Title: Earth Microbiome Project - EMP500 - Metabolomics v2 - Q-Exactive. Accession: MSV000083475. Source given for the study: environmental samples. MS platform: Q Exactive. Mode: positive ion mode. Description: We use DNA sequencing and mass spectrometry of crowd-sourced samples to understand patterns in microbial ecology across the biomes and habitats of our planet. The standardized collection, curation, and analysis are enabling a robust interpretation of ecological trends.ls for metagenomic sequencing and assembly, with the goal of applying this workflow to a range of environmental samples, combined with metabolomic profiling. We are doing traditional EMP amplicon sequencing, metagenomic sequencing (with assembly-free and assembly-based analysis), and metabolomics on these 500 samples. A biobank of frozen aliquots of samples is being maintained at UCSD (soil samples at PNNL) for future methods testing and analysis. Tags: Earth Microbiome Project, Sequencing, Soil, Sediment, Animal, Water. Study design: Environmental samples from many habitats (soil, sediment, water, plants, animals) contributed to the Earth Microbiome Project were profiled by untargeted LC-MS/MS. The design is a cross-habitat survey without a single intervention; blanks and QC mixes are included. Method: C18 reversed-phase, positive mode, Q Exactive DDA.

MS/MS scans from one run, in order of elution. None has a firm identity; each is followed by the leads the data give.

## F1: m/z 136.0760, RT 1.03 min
**Dominant (>50%)** 56.965 118.065 [C8H8N+] 136.076 [C8H10NO+ precursor]
**Major (20-50%)** 91.054 [C7H7+]
**Minor (5-20%)** 55.935 90.948 94.065 [C6H8N+]
**Trace (<5%)** 95.060 107.038 117.960 119.049 [C8H7O+] 125.961
Annotation: Composition C8H10NO+; not identified further.

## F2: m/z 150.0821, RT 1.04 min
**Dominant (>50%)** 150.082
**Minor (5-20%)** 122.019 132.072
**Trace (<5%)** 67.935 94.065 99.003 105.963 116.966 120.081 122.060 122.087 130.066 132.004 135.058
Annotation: Precursor loses H2O to 132.072, CO to 122.087.

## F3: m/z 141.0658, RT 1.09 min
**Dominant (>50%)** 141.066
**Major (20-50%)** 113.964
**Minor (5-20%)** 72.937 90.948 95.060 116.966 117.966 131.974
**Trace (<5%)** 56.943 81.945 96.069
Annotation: Tentative composition C6H9N2O2+.
